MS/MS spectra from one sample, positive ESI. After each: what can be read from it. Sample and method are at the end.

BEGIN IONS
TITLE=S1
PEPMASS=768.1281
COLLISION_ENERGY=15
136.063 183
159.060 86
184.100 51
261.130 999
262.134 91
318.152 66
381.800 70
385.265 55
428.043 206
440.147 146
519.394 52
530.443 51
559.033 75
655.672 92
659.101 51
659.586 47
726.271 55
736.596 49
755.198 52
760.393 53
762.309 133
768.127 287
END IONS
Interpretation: Tentatively Coenzyme a, CC(C)(COP(=O)(O)OP(=O)(O)OCC1OC(n2cnc3c(N)ncnc32)C(O)C1OP(=O)(O)O)C(O)C(=O)NCCC(=O)NCCS (C21H36N7O16P3S, [M+H]+). Likely class: Purine nucleotides. The spectrum may be mixed. Elutes at 14.8 min.
Chance of each structure for C21H36N7O16P3S [M+H]+: Coenzyme a, CC(C)(COP(=O)(O)OP(=O)(O)OCC1OC(n2cnc3c(N)ncnc32)C(O)C1OP(=O)(O)O)C(O)C(=O)NCCC(=O)NCCS, p=0.58; CC(C)(COP(=O)(O)OP(=O)(O)OCC1OC(n2cnc3c(N)ncnc32)C(OP(=O)(O)O)C1O)C(O)C(=O)NCCC(=O)NCCS, p=0.13; CC(C)(CC(O)C(=O)NCCC(=O)NCCS)OP(=O)(O)OP(=O)(O)OCC1OC(n2cnc3c(N)ncnc32)C(O)C1OP(=O)(O)O, p=0.05; none of these, p=0.24

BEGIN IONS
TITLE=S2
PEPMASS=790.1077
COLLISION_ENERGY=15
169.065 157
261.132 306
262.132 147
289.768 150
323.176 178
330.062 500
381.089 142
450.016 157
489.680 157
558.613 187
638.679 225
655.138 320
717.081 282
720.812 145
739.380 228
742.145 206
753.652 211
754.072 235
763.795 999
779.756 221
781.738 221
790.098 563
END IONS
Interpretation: Ion formula C21H36N7NaO16P3S+; adduct and structure open. Another ion of the same compound would help confirm this. The spectrum may be mixed. Elutes at 14.6 min.

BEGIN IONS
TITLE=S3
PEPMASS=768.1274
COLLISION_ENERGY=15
70.916 119
73.942 128
77.091 139
109.097 254
111.009 199
116.116 220 C5H14N3+
123.153 132
134.956 128
136.062 175
189.059 115
218.169 127
252.852 134
261.129 999
262.134 155
276.090 132
353.706 125
428.041 383
677.187 157
728.374 278
742.111 112 C19H35N7O16P3S+ (C2H2 lost)
763.083 176
768.123 165 C21H37N7O16P3S+ precursor
END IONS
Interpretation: Tentatively Coenzyme a, CC(C)(COP(=O)(O)OP(=O)(O)OCC1OC(n2cnc3c(N)ncnc32)C(O)C1OP(=O)(O)O)C(O)C(=O)NCCC(=O)NCCS (C21H36N7O16P3S, [M+H]+). The spectrum may be mixed. Elutes at 14.7 min.
Chance of each structure for C21H36N7O16P3S [M+H]+: Coenzyme a, CC(C)(COP(=O)(O)OP(=O)(O)OCC1OC(n2cnc3c(N)ncnc32)C(O)C1OP(=O)(O)O)C(O)C(=O)NCCC(=O)NCCS, p=0.58; CC(C)(CC(O)C(=O)NCCC(=O)NCCS)OP(=O)(O)OP(=O)(O)OCC1OC(n2cnc3c(N)ncnc32)C(O)C1OP(=O)(O)O, p=0.07; CC(C)(COP(=O)(O)OP(=O)(O)OCC1OC(n2cnc3c(N)ncnc32)C(OP(=O)(O)O)C1O)C(O)C(=O)NCCC(=O)NCCS, p=0.06; none of these, p=0.29

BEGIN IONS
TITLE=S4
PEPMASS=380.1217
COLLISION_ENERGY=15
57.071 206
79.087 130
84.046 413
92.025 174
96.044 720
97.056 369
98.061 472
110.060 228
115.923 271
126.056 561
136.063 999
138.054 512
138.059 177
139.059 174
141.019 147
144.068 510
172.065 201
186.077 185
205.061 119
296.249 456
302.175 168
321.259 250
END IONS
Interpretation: Ion formula C14H22NO11+; adduct and structure open. A better scan would help confirm this. Elutes at 14.7 min.

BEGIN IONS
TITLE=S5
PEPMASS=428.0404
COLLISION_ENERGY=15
95.086 85 C7H11+
99.055 83 C4H7N2O+
109.051 78
129.073 83
136.061 599
136.065 999
137.061 85
160.075 88
173.130 92
233.166 76
266.903 76
270.858 201
298.062 286
298.771 120
330.065 92
339.289 113
342.078 74
387.884 134
390.725 76
401.023 78 C9H15N4O10P2+ (HCN lost)
402.067 141
410.868 90
END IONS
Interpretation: Ion formula C10H16N5O10P2+; adduct and structure open. A better scan would help confirm this. Elutes at 14.6 min.
Chance of each structure for C10H15N5O10P2 [M+H]+: Adenosine 5'-diphosphate, Nc1ncnc2c1ncn2C1OC(COP(=O)(O)OP(=O)(O)O)C(O)C1O, p=0.05; Adenosine 3',5'-diphosphate, Nc1ncnc2c1ncn2C1OC(COP(=O)(O)O)C(OP(=O)(O)O)C1O, p=0.03; adenosine-2'-5'-diphosphate, Nc1ncnc2c1ncn2C1OC(COP(=O)(O)O)C(O)C1OP(=O)(O)O, p=0.03; none of these, p=0.89

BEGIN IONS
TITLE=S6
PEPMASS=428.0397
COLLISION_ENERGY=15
70.064 42 C4H8N+
119.038 45
123.057 48
124.078 42
136.064 999
136.129 58
137.062 26
137.067 92
203.098 73
267.331 28
270.163 25
285.067 82
291.123 76
304.028 24
305.079 48
329.154 69
330.053 28
370.171 30
END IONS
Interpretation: Tentative composition C10H16N5O10P2+. Elutes at 14.7 min.
Chance of each structure for C10H15N5O10P2 [M+H]+: Adenosine 3',5'-diphosphate, Nc1ncnc2c1ncn2C1OC(COP(=O)(O)O)C(OP(=O)(O)O)C1O, p=0.13; adenosine-2'-5'-diphosphate, Nc1ncnc2c1ncn2C1OC(COP(=O)(O)O)C(O)C1OP(=O)(O)O, p=0.03; none of these, p=0.84

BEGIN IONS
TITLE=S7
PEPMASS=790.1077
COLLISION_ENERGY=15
159.061 94
235.091 131
261.130 999
263.130 110
283.112 170
312.047 106
320.127 151
330.064 153
334.033 128
381.084 105
381.090 153
412.775 99
432.010 234
511.022 142
659.378 100
694.713 140
705.983 270
716.128 109 C21H33N7O15P3+ (H3NaOS lost)
718.937 113
773.640 140
780.896 102
790.109 594 C21H36N7NaO16P3S+ precursor
END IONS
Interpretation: [M+Na]+ of C21H36N7O16P3S, probably Coenzyme a, CC(C)(COP(=O)(O)OP(=O)(O)OCC1OC(n2cnc3c(N)ncnc32)C(O)C1OP(=O)(O)O)C(O)C(=O)NCCC(=O)NCCS. A better scan would help confirm this. The spectrum may be mixed. Elutes at 14.6 min.
Chance of each structure for C21H36N7O16P3S [M+Na]+: Coenzyme a, CC(C)(COP(=O)(O)OP(=O)(O)OCC1OC(n2cnc3c(N)ncnc32)C(O)C1OP(=O)(O)O)C(O)C(=O)NCCC(=O)NCCS, p=0.72; CC(C)(COP(=O)(O)OP(=O)(O)OCC1OC(n2cnc3c(N)ncnc32)C(OP(=O)(O)O)C1O)C(O)C(=O)NCCC(=O)NCCS, p=0.11; CC(C)(CC(O)C(=O)NCCC(=O)NCCS)OP(=O)(O)OP(=O)(O)OCC1OC(n2cnc3c(N)ncnc32)C(O)C1OP(=O)(O)O, p=0.05; CC(C)(COP(=O)(OCC1OC(n2cnc3c(N)ncnc32)C(O)C1OP(=O)(O)O)OP(=O)(O)O)C(O)C(=O)NCCC(=O)NCCS, p=0.04; none of these, p=0.08

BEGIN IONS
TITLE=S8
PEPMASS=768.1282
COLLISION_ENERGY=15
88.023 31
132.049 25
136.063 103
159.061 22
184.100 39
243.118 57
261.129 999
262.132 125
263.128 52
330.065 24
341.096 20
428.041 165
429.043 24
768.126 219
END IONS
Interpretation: Likely formula C21H36N7O16P3S ([M+H]+, ion C21H37N7O16P3S+). Likely class: Purine nucleotides. Elutes at 14.6 min.
Chance of each structure for C21H36N7O16P3S [M+H]+: Coenzyme a, CC(C)(COP(=O)(O)OP(=O)(O)OCC1OC(n2cnc3c(N)ncnc32)C(O)C1OP(=O)(O)O)C(O)C(=O)NCCC(=O)NCCS, p=0.30; none of these, p=0.70

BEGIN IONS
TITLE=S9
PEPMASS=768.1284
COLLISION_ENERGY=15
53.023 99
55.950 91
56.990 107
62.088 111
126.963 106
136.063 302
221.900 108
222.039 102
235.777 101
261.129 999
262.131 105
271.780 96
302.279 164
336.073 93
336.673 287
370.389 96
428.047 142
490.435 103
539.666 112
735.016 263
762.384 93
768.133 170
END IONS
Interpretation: [M+H]+ of C21H36N7O16P3S, probably Coenzyme a, CC(C)(COP(=O)(O)OP(=O)(O)OCC1OC(n2cnc3c(N)ncnc32)C(O)C1OP(=O)(O)O)C(O)C(=O)NCCC(=O)NCCS. Likely class: Purine nucleotides. A better scan would help confirm this. The spectrum may be mixed. Elutes at 14.7 min.
Chance of each structure for C21H36N7O16P3S [M+H]+: Coenzyme a, CC(C)(COP(=O)(O)OP(=O)(O)OCC1OC(n2cnc3c(N)ncnc32)C(O)C1OP(=O)(O)O)C(O)C(=O)NCCC(=O)NCCS, p=0.89; none of these, p=0.11

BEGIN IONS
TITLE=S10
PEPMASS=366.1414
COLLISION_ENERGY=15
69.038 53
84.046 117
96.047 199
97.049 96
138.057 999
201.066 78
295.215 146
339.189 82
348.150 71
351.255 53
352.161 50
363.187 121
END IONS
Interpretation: Tentative composition C14H24NO10+. Much of the strong signal is not assigned to this ion. Elutes at 14.7 min.

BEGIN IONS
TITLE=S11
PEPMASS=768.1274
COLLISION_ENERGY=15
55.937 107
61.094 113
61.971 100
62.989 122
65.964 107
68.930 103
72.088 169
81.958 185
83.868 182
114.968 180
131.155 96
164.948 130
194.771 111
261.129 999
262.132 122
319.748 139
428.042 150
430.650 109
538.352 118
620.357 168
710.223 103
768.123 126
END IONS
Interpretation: Tentatively Coenzyme a, CC(C)(COP(=O)(O)OP(=O)(O)OCC1OC(n2cnc3c(N)ncnc32)C(O)C1OP(=O)(O)O)C(O)C(=O)NCCC(=O)NCCS (C21H36N7O16P3S, [M+H]+). The spectrum may be mixed. Elutes at 14.7 min.

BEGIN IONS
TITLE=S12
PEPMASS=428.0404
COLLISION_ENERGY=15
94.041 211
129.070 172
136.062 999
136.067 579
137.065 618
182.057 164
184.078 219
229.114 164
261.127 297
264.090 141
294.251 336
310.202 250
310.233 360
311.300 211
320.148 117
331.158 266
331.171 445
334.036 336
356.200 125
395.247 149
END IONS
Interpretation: Tentative composition C10H16N5O10P2+. A better scan would help confirm this. Elutes at 14.6 min.

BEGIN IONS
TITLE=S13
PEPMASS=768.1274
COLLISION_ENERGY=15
88.021 66 C3H6NS+
99.057 66
136.062 169
136.080 46 C5H14NOS+
137.087 60
175.056 46
261.130 999
262.134 162
304.336 55
428.040 238
429.046 82
431.714 57
508.006 65
554.366 81
556.277 53
588.439 66
595.089 51
618.752 106
640.908 46
754.064 229
759.743 50
768.133 176
END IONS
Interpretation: Tentatively Coenzyme a, CC(C)(COP(=O)(O)OP(=O)(O)OCC1OC(n2cnc3c(N)ncnc32)C(O)C1OP(=O)(O)O)C(O)C(=O)NCCC(=O)NCCS (C21H36N7O16P3S, [M+H]+). Likely class: Purine nucleotides. The spectrum may be mixed. Elutes at 14.7 min.
Chance of each structure for C21H36N7O16P3S [M+H]+: Coenzyme a, CC(C)(COP(=O)(O)OP(=O)(O)OCC1OC(n2cnc3c(N)ncnc32)C(O)C1OP(=O)(O)O)C(O)C(=O)NCCC(=O)NCCS, p=0.58; CC(C)(COP(=O)(O)OP(=O)(O)OCC1OC(n2cnc3c(N)ncnc32)C(OP(=O)(O)O)C1O)C(O)C(=O)NCCC(=O)NCCS, p=0.22; CC(C)(CC(O)C(=O)NCCC(=O)NCCS)OP(=O)(O)OP(=O)(O)OCC1OC(n2cnc3c(N)ncnc32)C(O)C1OP(=O)(O)O, p=0.09; none of these, p=0.11

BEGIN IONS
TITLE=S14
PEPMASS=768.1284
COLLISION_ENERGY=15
132.050 46
136.063 235
159.061 102
224.125 49
243.119 105
249.007 106
261.129 999
262.132 180
263.123 52
307.343 163
345.243 43
418.328 117
428.042 277
467.819 45
487.968 47
519.232 46 C20H36N6O8P+
599.107 76
705.498 43
718.714 146
735.641 41
758.767 63
768.130 202
END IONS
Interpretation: Tentatively Coenzyme a, CC(C)(COP(=O)(O)OP(=O)(O)OCC1OC(n2cnc3c(N)ncnc32)C(O)C1OP(=O)(O)O)C(O)C(=O)NCCC(=O)NCCS (C21H36N7O16P3S, [M+H]+). Likely class: Purine nucleotides. The spectrum may be mixed. Elutes at 14.7 min.
Chance of each structure for C21H36N7O16P3S [M+H]+: Coenzyme a, CC(C)(COP(=O)(O)OP(=O)(O)OCC1OC(n2cnc3c(N)ncnc32)C(O)C1OP(=O)(O)O)C(O)C(=O)NCCC(=O)NCCS, p=0.58; CC(C)(COP(=O)(O)OP(=O)(O)OCC1OC(n2cnc3c(N)ncnc32)C(OP(=O)(O)O)C1O)C(O)C(=O)NCCC(=O)NCCS, p=0.14; CC(C)(CC(O)C(=O)NCCC(=O)NCCS)OP(=O)(O)OP(=O)(O)OCC1OC(n2cnc3c(N)ncnc32)C(O)C1OP(=O)(O)O, p=0.07; none of these, p=0.21

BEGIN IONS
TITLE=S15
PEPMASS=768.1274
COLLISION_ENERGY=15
129.103 44 C6H13N2O+
136.064 96
137.066 43
142.089 53
159.059 102 C6H11N2OS+
215.134 52
238.911 44 C4HO8P2+
243.115 63
261.130 999
262.130 184
262.135 85
263.123 75
275.113 46
350.916 60
380.097 64
428.039 275
438.484 104
541.670 45
703.223 43
704.575 70
743.357 45
768.124 192 C21H37N7O16P3S+ precursor
END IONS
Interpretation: [M+H]+ of C21H36N7O16P3S, probably Coenzyme a, CC(C)(COP(=O)(O)OP(=O)(O)OCC1OC(n2cnc3c(N)ncnc32)C(O)C1OP(=O)(O)O)C(O)C(=O)NCCC(=O)NCCS. Likely class: Purine nucleotides. The spectrum may be mixed. Elutes at 14.7 min.
Chance of each structure for C21H36N7O16P3S [M+H]+: Coenzyme a, CC(C)(COP(=O)(O)OP(=O)(O)OCC1OC(n2cnc3c(N)ncnc32)C(O)C1OP(=O)(O)O)C(O)C(=O)NCCC(=O)NCCS, p=0.78; CC(C)(COP(=O)(O)OP(=O)(O)OCC1OC(n2cnc3c(N)ncnc32)C(OP(=O)(O)O)C1O)C(O)C(=O)NCCC(=O)NCCS, p=0.07; none of these, p=0.15

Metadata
MS platform: Waters SYNAPT G2-S
